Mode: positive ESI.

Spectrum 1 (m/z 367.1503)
367.151; 170 "precursor" / 365.175; 92 / 365.107; 168 / 349.137; 113 / 332.115; 229 / 303.133; 155 "C13H21NO7+•" / 281.150; 161 "C14H21N2O4+ loss of C3H2O3" / 276.123; 217 "C15H18NO4+ loss of C2H5NO3" / 258.112; 129 "C15H16NO3+" / 230.084; 96 /
229.099; 203 / 218.068; 89 / 189.075; 94 / 188.071; 1000 "C11H10NO2+" / 181.073; 300 "C9H11NO3+•" / 168.079; 154 "C9H12O3+•" / 156.080; 271 / 146.060; 542 "C9H8NO+" / 144.081; 313 "C10H10N+" / 132.080; 135 "C9H10N+" /
130.067; 217 / 122.061; 149 "C7H8NO+"
Call: Tentatively 1-beta-D-Glucopyranosyl-L-tryptophan, NC(Cc1cn(C2OC(CO)C(O)C(O)C2O)c2ccccc12)C(=O)O (C17H22N2O7, [M+H]+). Class: Nucleoside and nucleotide analogues. Elutes at 0.7 min.
Possible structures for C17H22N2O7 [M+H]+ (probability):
  1-beta-D-Glucopyranosyl-L-tryptophan, NC(Cc1cn(C2OC(CO)C(O)C(O)C2O)c2ccccc12)C(=O)O (0.68)
  Tryptophan 2-C-mannoside, NC(Cc1c(C2OC(CO)C(O)C(O)C2O)[nH]c2ccccc12)C(=O)O (0.09)
  none of these (0.23)

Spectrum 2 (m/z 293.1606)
291.138; 33 / 275.147; 43 / 216.104; 39 / 182.078; 26 / 172.084; 22 / 167.081; 41 / 165.094; 25 / 165.055; 30 / 164.093; 665 / 163.040; 54 "C9H7O3+" /
149.047; 22 / 148.047; 95 / 147.123; 35 / 147.044; 1000 "C9H7O2+" / 137.076; 23 / 136.076; 130 "C8H10NO+" / 130.097; 21 / 129.114; 21 / 127.098; 26 / 123.045; 35 /
119.050; 100 "C8H7O+" / 117.033; 20
Call: Tentatively N=C(N)NCC(O)CCNC(=O)C=Cc1ccc(O)cc1 (C14H20N4O3, [M+H]+). Elutes at 1.0 min.
Possible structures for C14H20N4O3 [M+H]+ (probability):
  N=C(N)NCC(O)CCNC(=O)C=Cc1ccc(O)cc1 (0.52)
  NC(N)=NCCC(O)CNC(=O)C=Cc1ccc(O)cc1 (0.03)
  none of these (0.45)

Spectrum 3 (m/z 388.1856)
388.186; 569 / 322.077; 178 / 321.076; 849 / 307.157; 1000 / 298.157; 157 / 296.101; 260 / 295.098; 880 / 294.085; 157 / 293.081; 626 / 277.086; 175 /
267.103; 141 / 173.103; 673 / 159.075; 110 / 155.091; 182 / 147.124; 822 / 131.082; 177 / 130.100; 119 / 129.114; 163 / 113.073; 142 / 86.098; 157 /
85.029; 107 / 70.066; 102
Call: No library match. No formula scored well. By mass alone: 173.103 C6H13N4O2+, 147.124 C5H15N4O+, 131.082 C5H11N2O2+, 129.114 C5H13N4+, 85.029 C4H5O2+. Elutes at 2.8 min.

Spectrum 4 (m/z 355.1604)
355.161; 345 "precursor" / 301.073; 218 / 283.062; 252 / 265.048; 152 / 264.124; 306 "C14H18NO4+ loss of CH5N3O2" / 240.096; 119 / 227.102; 409 "C10H15N2O4+" / 212.098; 108 / 209.097; 123 / 195.076; 249 "C9H11N2O3+" /
193.104; 115 / 192.101; 746 "C9H12N4O+•" / 181.098; 118 "C9H13N2O2+" / 181.072; 407 "C7H9N4O2+" / 178.078; 108 / 174.091; 291 "C11H12NO+" / 167.080; 93 / 163.040; 1000 "C9H7O3+" / 130.051; 188 "C5H8NO3+" / 129.065; 462 /
116.070; 740 "C5H10NO2+" / 84.044; 397 "C4H6NO+"
Call: Tentative composition C15H23N4O6+. This scan alone may not settle the call. Elutes at 0.6 min.

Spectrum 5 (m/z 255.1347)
253.093; 67 / 219.016; 116 / 201.006; 124 / 182.996; 119 / 176.110; 101 / 175.124; 242 "C11H15N2+ loss of CH4O4" / 164.983; 67 / 164.075; 67 / 158.096; 78 "C11H12N+ loss of CH7NO4" / 149.115; 137 /
148.112; 1000 "C10H14N+" / 148.073; 74 / 147.098; 68 / 146.100; 73 / 134.098; 120 / 133.089; 107 "C9H11N+•" / 132.081; 62 "C9H10N+" / 127.039; 530 "C6H7O3+" / 122.060; 80 "C7H8NO+" / 120.080; 139 "C8H10N+" /
109.031; 64 / 84.081; 92 "C5H10N+"
Call: Ion C12H19N2O4+, likely [M+H]+ of C12H18N2O4; structure open. Elutes at 0.8 min.
Possible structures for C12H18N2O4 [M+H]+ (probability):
  pyrraline, NC(CCCCn1c(C=O)ccc1CO)C(=O)O (0.30)
  none of these (0.70)

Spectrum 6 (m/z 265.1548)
248.093; 40 / 178.058; 91 / 177.054; 1000 / 163.036; 43 / 149.060; 126 "C9H9O2+" / 149.013; 96 / 147.044; 41 "C9H7O2+" / 146.031; 63 / 145.029; 771 "C9H5O2+" / 131.000; 44 /
121.065; 43 "C8H9O+" / 117.034; 200 "C8H5O+"
Call: Tentative composition C14H21N2O3+. The call may need more than this one scan. Elutes at 1.7 min.
Possible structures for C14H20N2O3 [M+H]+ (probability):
  Feruloylputrescine, COc1cc(C=CC(=O)NCCCCN)ccc1O (0.44)
  none of these (0.56)

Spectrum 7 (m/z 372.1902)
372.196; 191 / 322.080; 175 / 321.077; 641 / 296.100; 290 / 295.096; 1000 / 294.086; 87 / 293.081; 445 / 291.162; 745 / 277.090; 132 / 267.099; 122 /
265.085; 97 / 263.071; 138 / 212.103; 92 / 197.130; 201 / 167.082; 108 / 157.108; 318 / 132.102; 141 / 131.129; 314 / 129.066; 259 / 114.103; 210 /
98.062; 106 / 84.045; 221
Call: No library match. No formula scored well. By mass alone: 167.082 C8H11N2O2+, 132.102 C6H14NO2+, 131.129 C5H15N4+, 129.066 C5H9N2O2+, 114.103 C5H12N3+, 84.045 C4H6NO+. Elutes at 2.9 min.

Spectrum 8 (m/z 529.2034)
527.288; 121 / 511.194; 153 "C23H31N2O11+ loss of H2O" / 494.169; 118 / 350.135; 241 / 349.140; 630 "C17H21N2O6+" / 333.117; 118 / 332.115; 450 "C17H18NO6+" / 331.128; 221 "C14H21NO8+•" / 329.172; 131 "C15H25N2O6+" / 281.150; 498 "C14H21N2O4+" /
276.124; 278 "C15H18NO4+" / 258.113; 161 "C15H16NO3+" / 230.094; 122 "C14H14O3+•" / 229.096; 1000 / 227.105; 175 / 218.067; 155 "C8H12NO6+" / 188.071; 529 "C11H10NO2+" / 181.073; 401 / 156.079; 252 / 146.060; 131 "C9H8NO+" /
130.063; 136 / 127.037; 115
Call: Ion C23H33N2O12+, likely [M+H]+ of C23H32N2O12; structure open. Elutes at 0.7 min.

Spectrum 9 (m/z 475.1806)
473.132; 49 / 293.064; 73 "C12H14NaO7+" / 267.097; 26 / 251.097; 105 "C5H16N4NaO6+" / 250.089; 140 / 249.085; 1000 "C10H14N2NaO4+" / 248.086; 34 / 248.055; 52 / 247.107; 41 / 231.050; 27 /
230.049; 154 / 228.134; 42 "C10H18N3O3+" / 228.108; 35 / 227.102; 129 / 184.045; 46 "C4H10NO7+" / 181.073; 78 "C7H9N4O2+" / 147.075; 36 / 130.049; 27 / 129.104; 31 / 129.066; 28 /
116.072; 62 / 101.071; 35
Call: [2M+Na]+ of C10H14N2O4; a weak lead is PyroGlu-Pro, O=C1CCC(C(=O)N2CCCC2C(=O)O)N1 or something close to it. Another ion of the same compound would help confirm this. Elutes at 0.6 min.

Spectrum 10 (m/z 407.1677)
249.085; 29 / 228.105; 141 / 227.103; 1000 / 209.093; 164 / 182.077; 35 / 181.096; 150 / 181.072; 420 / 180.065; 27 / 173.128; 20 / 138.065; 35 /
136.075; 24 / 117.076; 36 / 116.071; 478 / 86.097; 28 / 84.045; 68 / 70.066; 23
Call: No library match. No formula scored well. By mass alone: 116.071 C5H10NO2+, 84.045 C4H6NO+. Elutes at 0.6 min.

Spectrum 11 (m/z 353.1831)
353.182; 156 "precursor" / 335.165; 60 / 291.066; 89 / 265.086; 106 / 208.069; 198 / 207.065; 1000 "C9H9N3O3+•" / 205.049; 57 / 197.128; 108 "C10H17N2O2+" / 192.098; 65 "C6H14N3O4+" / 177.111; 90 /
176.044; 62 / 175.039; 812 "C10H7O3+" / 163.038; 231 / 159.098; 106 / 147.044; 304 "C9H7O2+" / 129.103; 91 "C6H13N2O+" / 120.079; 73 / 119.051; 102 / 116.071; 74 "C5H10NO2+" / 110.072; 106 "C5H8N3+" /
86.095; 129 / 84.046; 57
Call: Ion C16H25N4O5+, likely [M+H]+ of C16H24N4O5; structure open. This scan alone may not settle the call. Elutes at 3.0 min.
Possible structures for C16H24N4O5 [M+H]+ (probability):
  COc1cc(C=CC(=O)NCCC(O)CN=C(N)N)cc(OC)c1O (in silico) (0.14)
  none of these (0.86)

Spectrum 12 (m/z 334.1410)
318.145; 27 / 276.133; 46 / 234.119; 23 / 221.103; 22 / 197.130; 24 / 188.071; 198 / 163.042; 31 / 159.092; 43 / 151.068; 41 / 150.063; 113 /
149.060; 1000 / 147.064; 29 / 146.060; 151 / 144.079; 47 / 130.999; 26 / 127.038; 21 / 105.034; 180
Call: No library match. Ranked ion formulas (unconfirmed): C16H20N3O5+ (score 0.09, explains 77%). Elutes at 2.4 min.

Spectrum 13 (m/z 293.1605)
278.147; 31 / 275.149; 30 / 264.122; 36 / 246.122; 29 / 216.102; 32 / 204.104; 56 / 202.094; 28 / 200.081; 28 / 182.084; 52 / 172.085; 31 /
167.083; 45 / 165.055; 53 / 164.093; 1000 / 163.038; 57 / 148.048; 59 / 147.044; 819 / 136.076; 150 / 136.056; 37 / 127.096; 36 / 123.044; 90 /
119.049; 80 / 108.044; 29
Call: Tentative composition C14H21N4O3+. Elutes at 1.0 min.

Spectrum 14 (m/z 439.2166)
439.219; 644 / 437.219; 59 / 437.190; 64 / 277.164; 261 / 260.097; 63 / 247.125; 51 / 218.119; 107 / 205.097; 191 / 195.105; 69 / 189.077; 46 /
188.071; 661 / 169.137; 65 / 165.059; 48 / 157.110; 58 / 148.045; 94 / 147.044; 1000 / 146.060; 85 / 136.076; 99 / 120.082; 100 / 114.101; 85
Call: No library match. No formula scored well. Neutral losses: C6H10O5 to 277.164. By mass alone: 136.076 C8H10NO+. Elutes at 0.9 min.

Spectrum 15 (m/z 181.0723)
181.072; 408 "precursor" / 164.070; 20 / 163.063; 128 "C7H7N4O+ loss of H2O" / 139.068; 59 / 138.066; 1000 "C6H8N3O+ loss of HNCO" / 137.082; 71 "C6H9N4+ loss of CO2" / 136.078; 38 / 135.092; 23 / 135.067; 52 "C6H7N4+ loss of CH2O2" / 134.098; 38 /
123.043; 151 "C5H5N3O+•" / 122.059; 95 / 121.067; 91 / 113.035; 108 "C4H5N2O2+ loss of C3H4N2" / 110.072; 304 "C5H8N3+ loss of C2HNO2" / 109.041; 28 / 108.055; 82 "C5H6N3+ loss of C2H3NO2" / 103.054; 30 / 83.061; 61 "C4H7N2+ loss of C3H2N2O2"
Call: [M+H]+ of C7H8N4O2, probably Theobromine, Cn1cnc2c1c(=O)[nH]c(=O)n2C. Class: Imidazopyrimidines. Elutes at 0.5 min.
Possible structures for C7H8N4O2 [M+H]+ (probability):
  Theobromine, Cn1cnc2c1c(=O)[nH]c(=O)n2C (0.88)
  none of these (0.12)

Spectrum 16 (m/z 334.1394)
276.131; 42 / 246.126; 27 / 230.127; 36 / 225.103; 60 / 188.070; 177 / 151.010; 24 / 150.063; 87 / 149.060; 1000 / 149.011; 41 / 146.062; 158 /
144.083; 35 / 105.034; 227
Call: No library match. Ranked ion formulas (unconfirmed): C16H20N3O5+ (score 0.09, explains 58%). Elutes at 2.5 min.

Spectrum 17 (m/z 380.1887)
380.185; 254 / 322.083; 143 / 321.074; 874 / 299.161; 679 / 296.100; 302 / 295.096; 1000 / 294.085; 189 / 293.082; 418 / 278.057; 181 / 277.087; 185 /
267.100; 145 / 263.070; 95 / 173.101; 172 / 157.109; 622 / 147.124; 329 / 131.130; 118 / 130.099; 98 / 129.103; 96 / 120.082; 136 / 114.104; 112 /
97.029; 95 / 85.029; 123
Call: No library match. No formula scored well. By mass alone: 157.109 C6H13N4O+, 147.124 C5H15N4O+, 131.130 C5H15N4+, 97.029 C5H5O2+, 85.029 C4H5O2+. Elutes at 3.0 min.

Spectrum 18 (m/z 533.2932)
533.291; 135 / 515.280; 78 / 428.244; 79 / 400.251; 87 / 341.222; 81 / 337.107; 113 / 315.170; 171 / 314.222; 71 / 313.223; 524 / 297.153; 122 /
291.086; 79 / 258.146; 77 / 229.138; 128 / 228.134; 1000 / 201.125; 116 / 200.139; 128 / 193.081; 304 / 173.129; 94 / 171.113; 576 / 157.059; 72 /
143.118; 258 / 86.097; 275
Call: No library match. No formula scored well. By mass alone: 171.113 C8H15N2O2+, 143.118 C7H15N2O+, 86.097 C5H12N+. Elutes at 2.9 min.

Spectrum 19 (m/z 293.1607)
293.160; 49 "precursor" / 275.150; 26 / 216.100; 23 / 165.097; 26 / 165.053; 35 / 164.093; 387 / 163.040; 35 / 148.048; 70 / 147.125; 23 / 147.044; 1000 "C9H7O2+" /
136.075; 73 / 129.114; 25 / 119.050; 124 "C8H7O+" / 112.087; 27
Call: Tentatively N=C(N)NCC(O)CCNC(=O)C=Cc1ccc(O)cc1 (C14H20N4O3, [M+H]+). Elutes at 1.0 min.
Possible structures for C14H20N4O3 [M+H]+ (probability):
  N=C(N)NCC(O)CCNC(=O)C=Cc1ccc(O)cc1 (0.54)
  NC(N)=NCCC(O)CNC(=O)C=Cc1ccc(O)cc1 (0.03)
  none of these (0.43)

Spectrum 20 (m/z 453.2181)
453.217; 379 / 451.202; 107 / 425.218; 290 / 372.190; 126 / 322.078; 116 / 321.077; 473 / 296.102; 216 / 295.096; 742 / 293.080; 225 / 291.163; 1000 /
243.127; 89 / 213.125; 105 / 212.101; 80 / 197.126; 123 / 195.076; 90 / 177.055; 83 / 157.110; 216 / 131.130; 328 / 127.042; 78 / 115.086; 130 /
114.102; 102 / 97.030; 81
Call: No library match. No formula scored well. By mass alone: 131.130 C5H15N4+, 115.086 C5H11N2O+. Elutes at 3.0 min.

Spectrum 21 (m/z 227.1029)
227.101; 50 "precursor" / 209.092; 58 "C10H13N2O3+ loss of H2O" / 182.099; 54 / 181.097; 425 "C9H13N2O2+ loss of CH2O2" / 180.065; 31 / 179.117; 25 / 162.054; 36 / 153.097; 32 / 152.071; 34 / 138.083; 23 /
138.057; 22 / 137.071; 28 / 136.073; 30 / 134.096; 27 / 133.082; 38 / 125.071; 150 "C6H9N2O+" / 117.075; 36 / 116.071; 672 "C5H10NO2+" / 85.047; 33 / 84.078; 23 /
84.046; 1000 / 70.066; 370 "C4H8N+"
Call: Ion C10H15N2O4+, likely [M+H]+ of C10H14N2O4; structure open. This scan alone may not settle the call. Elutes at 0.6 min.
Possible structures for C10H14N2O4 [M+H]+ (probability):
  Cyclo(Pro-Glu), O=C(O)CCC1NC(=O)C2CCCN2C1=O (0.48)
  CC(C(=O)O)N1CC(=O)N2CCCC2C1=O (0.04)
  none of these (0.48)

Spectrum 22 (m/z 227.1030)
227.104; 51 "precursor" / 210.096; 48 / 209.093; 234 "C10H13N2O3+ loss of H2O" / 182.101; 109 / 181.097; 1000 "C9H13N2O2+ loss of CH2O2" / 181.047; 23 / 180.072; 25 / 179.078; 26 / 162.094; 23 / 153.101; 103 /
152.073; 28 / 142.086; 138 "C7H12NO2+ loss of C3H3NO2" / 138.081; 31 / 125.071; 266 "C6H9N2O+" / 120.081; 24 / 116.072; 350 "C5H10NO2+" / 110.062; 28 / 85.049; 37 / 84.081; 25 / 84.046; 537 /
71.070; 45 / 70.066; 190
Call: [M+H]+ of C10H14N2O4; a weak lead is PyroGlu-Pro, O=C1CCC(C(=O)N2CCCC2C(=O)O)N1 or something close to it. This scan alone may not settle the call. Elutes at 0.5 min.
Possible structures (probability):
  PyroGlu-Pro, O=C1CCC(C(=O)N2CCCC2C(=O)O)N1 as [M+H]+ (0.54)
  Glu-Pro, NC(CCC(=O)O)C(=O)N1CCCC1C(=O)O as [M+H-H2O]+ (0.06)
  none of these (0.40)

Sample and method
Source given for the study: food fermentation metagenome
MS platform: maXis
Preparation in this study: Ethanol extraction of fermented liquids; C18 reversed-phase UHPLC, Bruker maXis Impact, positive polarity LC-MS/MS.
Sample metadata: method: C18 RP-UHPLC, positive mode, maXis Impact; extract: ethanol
Data set: GFOP - Food - Plate3 fermentedLQ
